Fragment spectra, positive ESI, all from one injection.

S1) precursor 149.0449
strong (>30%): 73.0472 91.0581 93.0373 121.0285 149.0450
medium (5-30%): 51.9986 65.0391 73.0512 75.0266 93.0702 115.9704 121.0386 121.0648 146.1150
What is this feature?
Unknown. tR 1.4 min.

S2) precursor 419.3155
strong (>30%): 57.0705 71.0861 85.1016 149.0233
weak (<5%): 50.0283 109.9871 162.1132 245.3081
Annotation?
Likely formula C26H42O4 ([M+H]+, ion C26H43O4+). Class: Benzene and substituted derivatives. tR 1.4 min.
Peak assignments: 57.0705 C4H9+ | 71.0861 C5H11+ | 85.1016 C6H13+ | 149.0233 C8H5O3+
Chance of each structure for C26H42O4 [M+H]+: 0.30 Diisononyl phthalate, CC(C)CCCCCCOC(=O)c1ccccc1C(=O)OCCCCCCC(C)C | 0.05 Bis(3,5,5-trimethylhexyl) phthalate, CC(CCOC(=O)c1ccccc1C(=O)OCCC(C)CC(C)(C)C)CC(C)(C)C | 0.03 bis(2,4-dimethylheptyl) benzene-1,2-dicarboxylate, CCCC(C)CC(C)COC(=O)c1ccccc1C(=O)OCC(C)CC(C)CCC | 0.62 not listed

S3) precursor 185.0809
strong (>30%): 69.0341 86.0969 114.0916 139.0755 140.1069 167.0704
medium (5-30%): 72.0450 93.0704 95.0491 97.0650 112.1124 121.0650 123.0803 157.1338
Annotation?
Mass differences fit H2O to 167.0704, CH2O2 to 139.0755, CH2O2 + H2O to 121.0650. Low-mass fragments fit 123.0803 C8H11O+, 121.0650 C8H9O+, 97.0650 C6H9O+, 95.0491 C6H7O+, 93.0704 C7H9+, 69.0341 C4H5O+. tR 1.4 min.

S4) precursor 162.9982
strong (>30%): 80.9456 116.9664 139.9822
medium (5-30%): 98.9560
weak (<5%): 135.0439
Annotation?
Reads as inorganic or metal-containing ion. tR 1.4 min.

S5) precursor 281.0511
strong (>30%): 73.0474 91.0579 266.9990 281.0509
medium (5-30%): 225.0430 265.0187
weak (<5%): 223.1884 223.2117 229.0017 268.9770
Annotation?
Reads as siloxane background ion. tR 1.4 min.

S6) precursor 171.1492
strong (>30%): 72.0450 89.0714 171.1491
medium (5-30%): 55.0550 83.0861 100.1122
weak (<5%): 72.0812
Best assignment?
Likely formula C9H18N2O ([M+H]+, ion C9H19N2O+). tR 1.4 min.
Peak assignments: 55.0550 C4H7+ | 72.0450 C3H6NO+ (loss of C6H13N) | 72.0812 C4H10N+ (loss of C5H9NO) | 83.0861 C6H11+ (loss of C3H8N2O) | 89.0714 C3H9N2O+ (loss of C6H10) | 100.1122 C6H14N+ (loss of C3H5NO) | 171.1491 precursor
Chance of each structure for C9H18N2O [M+H]+: 0.28 3-Cyclohexyl-1,1-dimethylurea, CN(C)C(=O)NC1CCCCC1 | 0.72 not listed

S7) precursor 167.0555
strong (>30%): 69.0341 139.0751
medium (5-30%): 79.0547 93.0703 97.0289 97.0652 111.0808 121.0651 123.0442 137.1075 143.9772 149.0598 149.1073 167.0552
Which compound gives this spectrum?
Reads as inorganic or metal-containing ion. A better scan would help confirm this. tR 1.4 min.

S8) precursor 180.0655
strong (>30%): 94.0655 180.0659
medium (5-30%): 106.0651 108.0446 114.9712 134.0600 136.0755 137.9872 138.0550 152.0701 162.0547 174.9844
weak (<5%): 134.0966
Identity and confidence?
[M+H]+ of C9H9NO3; a weak lead is 4-Acetamidobenzoic acid, CC(=O)Nc1ccc(C(=O)O)cc1 or something close to it. tR 1.4 min.
Peak assignments: 94.0655 C6H8N+ (loss of C3H2O3) | 106.0651 C7H8N+ (loss of C2H2O3) | 108.0446 C6H6NO+ (loss of C3H4O2) | 134.0600 C8H8NO+ (loss of CH2O2) | 136.0755 C8H10NO+ (loss of CO2) | 138.0550 C7H8NO2+ (loss of C2H2O) | 152.0701 C8H10NO2+ (loss of CO) | 162.0547 C9H8NO2+ (loss of H2O) | 180.0659 precursor
Chance of each structure for C9H9NO3 [M+H]+: 0.37 4-Acetamidobenzoic acid, CC(=O)Nc1ccc(C(=O)O)cc1 | 0.63 not listed

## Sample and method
Listed for the study as a whole: Botrytis cinerea, Bacillus subtilis
Acquired on: Q Exactive HF
Study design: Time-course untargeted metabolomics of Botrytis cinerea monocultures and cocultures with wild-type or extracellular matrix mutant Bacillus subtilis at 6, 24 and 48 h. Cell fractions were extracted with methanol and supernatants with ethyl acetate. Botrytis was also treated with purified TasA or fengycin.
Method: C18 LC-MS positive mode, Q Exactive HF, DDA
Project: Botrytis-Bacillus - Interaction
Tags: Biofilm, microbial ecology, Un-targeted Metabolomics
